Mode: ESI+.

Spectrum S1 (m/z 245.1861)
84.082 [11] <C5H10N+ (C7H15NO3 lost)>; 86.098 [100] <C5H12N+ (C7H13NO3 lost)>; 107.050 [4] <C7H7O+ (C5H18N2O2 lost)>; 110.073 [8]; 144.046 [6]; 162.056 [16]; 172.083 [4]; 201.111 [5]; 202.016 [8]; 210.044 [7]; 220.028 [6]; 238.041 [4]
Annotation: Tentatively H-Leu-Ile-OH, CCC(C)C(NC(=O)C(N)CC(C)C)C(=O)O or a related isomer (C12H24N2O3, [M+H]+). Retention time: 206 s.
Ranked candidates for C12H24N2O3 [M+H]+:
- Isoleucylisoleucine, CCC(C)C(N)C(=O)NC(C(=O)O)C(C)CC, p=0.11
- H-Leu-Ile-OH, CCC(C)C(NC(=O)C(N)CC(C)C)C(=O)O, p=0.04
- something else, p=0.85

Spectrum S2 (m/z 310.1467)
84.083 [20]; 86.099 [27]; 100.022 [28] <C4H6NS+>; 105.001 [9] <C3H5O2S+>; 110.073 [18]; 120.081 [39] <C8H10N+ (C8H14O3S lost)>; 130.066 [7] <C9H8N+ (C7H16O3S lost)>; 130.085 [6]; 136.075 [9]; 138.095 [6]; 146.027 [100] <C5H8NO2S+ (C11H16O lost)>; 147.031 [9]; 156.079 [7]; 162.058 [9] <C6H12NO2S+ (C10H12O lost)>; 175.121 [7]; 179.091 [8]; 217.102 [6]; 310.147 [52] <C16H24NO3S+ precursor>
Annotation: Best ion formula, uncertain: C16H24NO3S+. This scan alone may not settle the call. Retention time: 210 s.
Ranked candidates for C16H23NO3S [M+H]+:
- CCC(C)(C)c1ccc(OCC2NC(C(=O)O)CS2)cc1, p=0.21
- Cc1ccc(C(C)(C)C)c(OCC2NC(C(=O)O)CS2)c1, p=0.04
- something else, p=0.75

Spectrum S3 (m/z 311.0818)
92.051 [22] <C6H6N+>; 108.045 [38] <C6H6NO+>; 154.062 [10] <C6H8N3O2+ (C6H7NO2S lost)>; 155.069 [8]; 156.012 [41] <C6H6NO2S+ (C6H9N3O2 lost)>; 156.077 [100] <C6H10N3O2+ (C6H5NO2S lost)>; 157.080 [7]; 173.059 [8]; 218.024 [9] <C6H8N3O4S+ (C6H7N lost)>; 230.080 [5]; 245.103 [12] <C12H13N4O2+ (H2O2S lost)>; 311.082 [19] <C12H15N4O4S+ precursor>
Annotation: Likely Sulfadimethoxine, COc1cc(NS(=O)(=O)c2ccc(N)cc2)nc(OC)n1 (C12H14N4O4S, [M+H]+). Retention time: 274 s.
Ranked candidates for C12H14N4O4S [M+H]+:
- Sulfadimethoxine, COc1cc(NS(=O)(=O)c2ccc(N)cc2)nc(OC)n1, p=0.79
- sulphamoprine, COc1cc(OC)nc(NS(=O)(=O)c2ccc(N)cc2)n1, p=0.09
- Sulfadoxine, COc1ncnc(NS(=O)(=O)c2ccc(N)cc2)c1OC, p=0.05
- something else, p=0.07

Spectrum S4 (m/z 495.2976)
100.076 [4] <C5H10NO+>; 112.113 [8] <C7H14N+>; 129.139 [5] <C7H17N2+>; 155.118 [12] <C8H15N2O+>; 213.091 [3]; 225.091 [7] <C15H13O2+>; 253.086 [3] <C16H13O3+>; 271.097 [3] <C16H15O4+>; 350.176 [5] <C22H24NO3+ (C6H15N3O lost)>; 421.214 [10] <C25H29N2O4+ (C3H10N2 lost)>; 422.217 [3]; 452.256 [9] <C26H34N3O4+ (C2H5N lost)>; 453.258 [3]; 466.272 [29] <C27H36N3O4+ (CH3N lost)>; 467.276 [9]; 478.272 [13] <C28H36N3O4+ (NH3 lost)>; 479.275 [4]; 495.298 [100] <C28H39N4O4+ precursor>
Annotation: Ion C28H39N4O4+, likely [M+H]+ of C28H38N4O4; structure open. Class: Macrolactams. Retention time: 218 s.
Ranked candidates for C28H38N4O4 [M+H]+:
- O=C1CC2NCCCNCCCCN(CCCN1)C(=O)CCc1ccc(O)c(c1)Oc1ccc2cc1 (in silico), p=0.17
- something else, p=0.83

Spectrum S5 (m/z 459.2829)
72.084 [15]; 86.097 [44] <C5H12N+>; 102.056 [14] <C4H8NO2+>; 110.069 [10]; 116.072 [8] <C5H10NO2+>; 120.082 [11] <C8H10N+>; 136.076 [36] <C8H10NO+>; 147.114 [10] <C6H15N2O2+>; 183.112 [29]; 185.167 [13]; 201.124 [100] <C9H17N2O3+>; 202.127 [10]; 215.140 [23] <C10H19N2O3+>; 229.119 [43] <C10H17N2O4+>; 229.156 [9] <C11H21N2O3+>; 230.123 [8]; 231.172 [30] <C11H23N2O3+>; 243.132 [11]
Annotation: Ion C21H39N4O7+, likely [M+H]+ of C21H38N4O7; structure open. Retention time: 230 s.

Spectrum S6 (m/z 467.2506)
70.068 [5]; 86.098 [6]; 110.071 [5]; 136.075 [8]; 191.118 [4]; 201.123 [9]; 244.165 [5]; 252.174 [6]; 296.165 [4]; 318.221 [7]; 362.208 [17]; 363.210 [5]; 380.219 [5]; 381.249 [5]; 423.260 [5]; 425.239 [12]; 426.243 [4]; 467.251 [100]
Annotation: Losses from the precursor: C2H2O to 425.239, CO2 to 423.260. Small ions: 110.071 C5H8N3+. Ranked ion formulas (unconfirmed): C22H35N4O7+, score 0.17. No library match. Retention time: 207 s.

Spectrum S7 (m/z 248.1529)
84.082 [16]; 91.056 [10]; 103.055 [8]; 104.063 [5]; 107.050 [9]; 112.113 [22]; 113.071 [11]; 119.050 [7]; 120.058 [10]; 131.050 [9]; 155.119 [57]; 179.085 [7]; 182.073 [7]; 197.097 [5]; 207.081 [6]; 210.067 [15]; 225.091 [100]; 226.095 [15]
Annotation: Small ions: 155.119 C8H15N2O+, 113.071 C5H9N2O+, 112.113 C7H14N+. No formula scored well. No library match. Retention time: 218 s.

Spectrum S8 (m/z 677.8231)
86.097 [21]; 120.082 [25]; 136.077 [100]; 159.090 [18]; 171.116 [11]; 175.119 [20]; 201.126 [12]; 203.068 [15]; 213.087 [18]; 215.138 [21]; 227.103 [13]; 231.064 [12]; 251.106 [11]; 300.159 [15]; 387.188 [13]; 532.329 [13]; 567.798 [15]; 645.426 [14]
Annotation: Small ions: 120.082 C8H10N+, 86.097 C5H12N+. No formula scored well. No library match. Retention time: 263 s.

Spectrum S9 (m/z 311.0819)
92.051 [16]; 108.045 [34] <C6H6NO+>; 154.061 [10] <C6H8N3O2+ (C6H7NO2S lost)>; 155.070 [6]; 156.012 [36] <C6H6NO2S+ (C6H9N3O2 lost)>; 156.078 [97] <C6H10N3O2+ (C6H5NO2S lost)>; 157.079 [6]; 205.075 [7]; 206.085 [20]; 207.090 [9]; 218.024 [7] <C6H8N3O4S+ (C6H7N lost)>; 235.086 [7]; 245.104 [12] <C12H13N4O2+ (H2O2S lost)>; 263.082 [100]; 264.085 [18]; 281.093 [9]; 309.087 [6]; 311.082 [19] <C12H15N4O4S+ precursor>
Annotation: Ion formula C12H15N4O4S+; adduct and structure open. Retention time: 284 s.

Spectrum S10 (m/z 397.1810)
86.097 [10] <C5H12N+>; 120.082 [11] <C8H10N+>; 136.074 [6]; 148.074 [8]; 159.118 [5] <C12H15+>; 175.085 [7]; 176.106 [12]; 187.103 [5]; 192.138 [16] <C12H18NO+>; 193.105 [5] <C12H17S+>; 215.113 [5]; 216.138 [15] <C14H18NO+ (C5H11NO4S lost)>; 225.125 [6] <C11H17N2O3+ (C8H12O2S lost)>; 234.150 [100] <C14H20NO2+ (C5H9NO3S lost)>; 235.154 [16]; 355.078 [5]; 391.096 [6]; 395.247 [8]
Annotation: Best ion formula, uncertain: C19H29N2O5S+. Class: Carboxylic acids and derivatives. Retention time: 260 s.

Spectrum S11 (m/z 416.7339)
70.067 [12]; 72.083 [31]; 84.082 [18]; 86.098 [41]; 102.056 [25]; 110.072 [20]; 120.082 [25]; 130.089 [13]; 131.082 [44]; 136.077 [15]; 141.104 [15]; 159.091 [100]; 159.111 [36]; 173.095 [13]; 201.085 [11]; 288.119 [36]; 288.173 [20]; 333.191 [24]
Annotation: Small ions: 136.077 C8H10NO+, 131.082 C5H11N2O2+, 120.082 C8H10N+, 110.072 C5H8N3+, 102.056 C4H8NO2+. No formula scored well. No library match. Retention time: 231 s.

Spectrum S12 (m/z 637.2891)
86.098 [18]; 120.081 [26] <C8H10N+>; 136.076 [13] <C8H10NO+>; 164.071 [14] <C9H10NO2+>; 166.086 [25] <C9H12NO2+>; 287.142 [14] <C19H17N3+•>; 311.139 [51] <C18H19N2O3+>; 312.144 [17]; 313.153 [21]; 337.118 [15] <C19H17N2O4+>; 338.128 [14] <C19H18N2O4+•>; 339.136 [26] <C19H19N2O4+>; 452.219 [100] <C25H30N3O5+ (C8H11NO4 lost)>; 453.224 [35]; 478.200 [27] <C26H28N3O6+ (C7H13NO3 lost)>; 479.200 [18] <C30H27N2O4+ (C3H14N2O5 lost)>; 619.280 [42] <C33H39N4O8+ (H2O lost)>; 620.281 [15]
Annotation: Ion C33H41N4O9+, likely [M+H]+ of C33H40N4O9; structure open. Retention time: 250 s.
Ranked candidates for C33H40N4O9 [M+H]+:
- CC1=C(CCC(=O)O)C(=Cc2[nH]c(CC3NC(=O)C(C(O)CO)=C3C)c(C)c2CCC(=O)O)N=C1C=C1NC(=O)C(C)=C1CCO (in silico), p=0.06
- Cc1c(C=O)[nH]c(Cc2[nH]c3c(c2C)C(=O)C(C(=O)O)C3c2[nH]c(CC3NC(=O)C(CO)C3C)c(C)c2CCC(=O)O)c1CCO (in silico), p=0.04
- something else, p=0.90

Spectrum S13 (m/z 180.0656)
77.041 [17]; 95.050 [17] <C6H7O+ (C3H3NO2 lost)>; 105.035 [100] <C7H5O+ (C2H5NO2 lost)>; 106.047 [5]
Annotation: Ion formula C9H10NO3+; adduct and structure open. Class: Benzene and substituted derivatives. This scan alone may not settle the call. Retention time: 199 s.

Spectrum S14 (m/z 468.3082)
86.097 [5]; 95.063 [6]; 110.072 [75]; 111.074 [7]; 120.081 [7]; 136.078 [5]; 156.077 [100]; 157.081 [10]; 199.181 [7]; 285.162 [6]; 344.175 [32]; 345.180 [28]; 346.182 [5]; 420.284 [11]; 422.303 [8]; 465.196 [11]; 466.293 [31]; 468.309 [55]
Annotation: Ranked ion formulas (unconfirmed): C24H42N3O6+, score 0.52. Top candidate: [M+H]+ of C24H41N3O6. Assuming C24H42N3O6+: peaks explained: 422.303 C23H40N3O4+, 199.181 C11H23N2O+, 156.077 C6H10N3O2+, 120.081 C8H10N+, 110.072 C5H8N3+, 86.097 C5H12N+. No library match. Retention time: 272 s.

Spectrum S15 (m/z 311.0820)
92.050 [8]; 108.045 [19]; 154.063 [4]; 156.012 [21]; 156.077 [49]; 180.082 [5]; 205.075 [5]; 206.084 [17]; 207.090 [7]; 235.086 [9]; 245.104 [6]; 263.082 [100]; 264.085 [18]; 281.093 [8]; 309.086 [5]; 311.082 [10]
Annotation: Ion formula C12H15N4O4S+; adduct and structure open. Retention time: 282 s.

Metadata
Species: Mus musculus
MS platform: maXis
Preparation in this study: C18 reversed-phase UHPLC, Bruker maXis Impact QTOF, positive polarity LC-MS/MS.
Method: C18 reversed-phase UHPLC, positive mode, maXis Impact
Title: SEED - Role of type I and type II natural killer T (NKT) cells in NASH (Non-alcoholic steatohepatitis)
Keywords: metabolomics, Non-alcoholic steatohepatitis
